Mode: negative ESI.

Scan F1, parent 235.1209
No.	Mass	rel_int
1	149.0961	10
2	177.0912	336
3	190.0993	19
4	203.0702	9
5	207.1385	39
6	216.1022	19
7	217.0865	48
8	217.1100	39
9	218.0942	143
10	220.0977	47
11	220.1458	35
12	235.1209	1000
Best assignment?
Precursor loses NH3 to 218.0942. Tentative formulas, best first: C11H15N4O2- (score 0.77, explains 77%). The first would be C11H16N4O2 as [M-H]-. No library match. RT = 346 s Energy setting: 35.

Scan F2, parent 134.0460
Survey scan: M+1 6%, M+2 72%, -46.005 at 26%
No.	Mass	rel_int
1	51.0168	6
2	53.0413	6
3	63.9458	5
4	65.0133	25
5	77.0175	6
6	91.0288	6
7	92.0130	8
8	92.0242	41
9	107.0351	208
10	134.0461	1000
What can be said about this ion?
Precursor loses HCN to 107.0351. Tentative formulas, best first: C4H8NO4- (score 0.20, explains 35%). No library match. RT = 347 s Energy setting: 35.

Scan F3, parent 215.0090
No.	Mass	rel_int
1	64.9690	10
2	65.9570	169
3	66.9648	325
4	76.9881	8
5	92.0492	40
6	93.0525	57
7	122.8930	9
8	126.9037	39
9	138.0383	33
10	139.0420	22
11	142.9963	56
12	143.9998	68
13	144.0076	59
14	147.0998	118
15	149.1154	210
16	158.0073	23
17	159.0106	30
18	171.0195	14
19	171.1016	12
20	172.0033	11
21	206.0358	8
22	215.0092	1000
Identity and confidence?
Tentative composition C10H3N2O4-. The call may need more than this one scan. The spectrum may be mixed. RT = 349 s Energy setting: 35.

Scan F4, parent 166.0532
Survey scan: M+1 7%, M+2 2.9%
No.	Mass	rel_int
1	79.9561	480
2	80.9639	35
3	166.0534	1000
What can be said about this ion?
Reads as inorganic or metal-containing ion. Confidence 0.80. RT = 349 s Energy setting: 35.

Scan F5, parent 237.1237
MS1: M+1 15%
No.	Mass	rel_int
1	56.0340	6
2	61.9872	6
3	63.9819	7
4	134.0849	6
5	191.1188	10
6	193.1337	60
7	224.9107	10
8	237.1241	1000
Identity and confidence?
Precursor loses CO2 to 193.1337, CH2O2 to 191.1188. Tentative composition C12H17N2O3-. RT = 351 s Energy setting: 35.

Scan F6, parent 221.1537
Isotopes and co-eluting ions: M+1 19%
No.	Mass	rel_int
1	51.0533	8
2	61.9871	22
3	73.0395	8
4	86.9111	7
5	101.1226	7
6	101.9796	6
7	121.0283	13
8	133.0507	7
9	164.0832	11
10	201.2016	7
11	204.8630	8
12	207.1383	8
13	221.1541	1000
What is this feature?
Tentative composition C14H21O2-. This scan alone may not settle the call. RT = 351 s Energy setting: 35.

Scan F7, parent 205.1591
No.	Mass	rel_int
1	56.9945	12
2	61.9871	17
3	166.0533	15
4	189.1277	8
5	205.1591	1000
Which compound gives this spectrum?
Tentative composition C14H21O-. RT = 354 s Energy setting: 35.

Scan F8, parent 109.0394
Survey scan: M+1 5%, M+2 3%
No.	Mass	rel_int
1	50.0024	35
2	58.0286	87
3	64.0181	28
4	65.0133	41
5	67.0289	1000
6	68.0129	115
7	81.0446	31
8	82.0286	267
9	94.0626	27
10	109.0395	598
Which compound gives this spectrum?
Precursor loses HCN to 82.0286, C2H2O to 67.0289. No confident formula. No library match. RT = 355 s Energy setting: 35.

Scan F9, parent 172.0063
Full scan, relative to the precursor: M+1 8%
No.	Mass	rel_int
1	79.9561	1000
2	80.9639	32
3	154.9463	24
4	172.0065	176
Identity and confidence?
Reads as inorganic or metal-containing ion. Confidence 0.80. RT = 358 s Energy setting: 35.

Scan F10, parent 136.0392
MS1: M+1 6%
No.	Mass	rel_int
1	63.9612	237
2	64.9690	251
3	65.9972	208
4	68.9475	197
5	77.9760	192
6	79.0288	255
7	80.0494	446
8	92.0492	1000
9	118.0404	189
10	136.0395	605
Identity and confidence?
Precursor loses CO2 to 92.0492. Tentative composition C7H6NO2-. This scan alone may not settle the call. RT = 359 s Energy setting: 35.

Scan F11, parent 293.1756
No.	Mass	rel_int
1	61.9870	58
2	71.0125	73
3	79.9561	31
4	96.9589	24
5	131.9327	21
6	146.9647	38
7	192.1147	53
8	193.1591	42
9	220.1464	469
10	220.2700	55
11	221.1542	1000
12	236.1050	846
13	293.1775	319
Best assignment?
Likely CC(C)(C)C1=CC(O)(CCC(=O)O)C=C(C(C)(C)C)C1=O or a close isomer (C17H26O4, [M-H]-). Class: Prenol lipids. Confidence 0.80. RT = 360 s Energy setting: 35.
Possible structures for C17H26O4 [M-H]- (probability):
- CC(C)(C)C1=CC(O)(CCC(=O)O)C=C(C(C)(C)C)C1=O, p=43%
- something else, p=57%

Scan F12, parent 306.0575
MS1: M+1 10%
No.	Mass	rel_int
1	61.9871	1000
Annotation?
Reads as inorganic or metal-containing ion. Confidence 0.65. RT = 367 s Energy setting: 35.

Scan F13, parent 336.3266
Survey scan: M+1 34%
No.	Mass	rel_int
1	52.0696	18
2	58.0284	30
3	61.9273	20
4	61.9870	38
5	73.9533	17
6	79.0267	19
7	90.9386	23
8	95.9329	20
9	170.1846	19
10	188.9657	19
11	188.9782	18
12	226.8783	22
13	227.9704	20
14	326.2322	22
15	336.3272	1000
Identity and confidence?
Tentative composition C22H42NO-. This scan alone may not settle the call. RT = 369 s Energy setting: 35.

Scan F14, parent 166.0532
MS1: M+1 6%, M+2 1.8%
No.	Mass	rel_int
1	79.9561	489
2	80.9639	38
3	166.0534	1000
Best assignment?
Reads as inorganic or metal-containing ion. This scan alone may not settle the call. Confidence 0.78. RT = 372 s Energy setting: 35.

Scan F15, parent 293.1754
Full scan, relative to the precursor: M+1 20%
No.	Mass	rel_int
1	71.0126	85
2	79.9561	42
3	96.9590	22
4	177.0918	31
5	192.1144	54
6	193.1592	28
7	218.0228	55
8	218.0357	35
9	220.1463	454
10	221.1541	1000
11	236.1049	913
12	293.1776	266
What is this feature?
Likely CC(C)(C)C1=CC(O)(CCC(=O)O)C=C(C(C)(C)C)C1=O or a close isomer (C17H26O4, [M-H]-). Class: Prenol lipids. Confidence 0.80. RT = 372 s Energy setting: 35.
Possible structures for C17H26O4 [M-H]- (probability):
- CC(C)(C)C1=CC(O)(CCC(=O)O)C=C(C(C)(C)C)C1=O, p=43%
- something else, p=57%

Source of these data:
Mass spectrometer: Q Exactive
Dose: 90 nM
Treatment: 13C7,15N-labelled homarine
Material: marine particulate matter on filter
Method: HILIC negative mode DDA
Time: 96 hours
Setting: Puget Sound seawater, 8 m depth, summer
Latitude and longitude as deposited: 48.15 N, 123.01 W
Data set: Homarine catabolism: Isotope-tracing metabolomics experiments for cruise RC104
Accession: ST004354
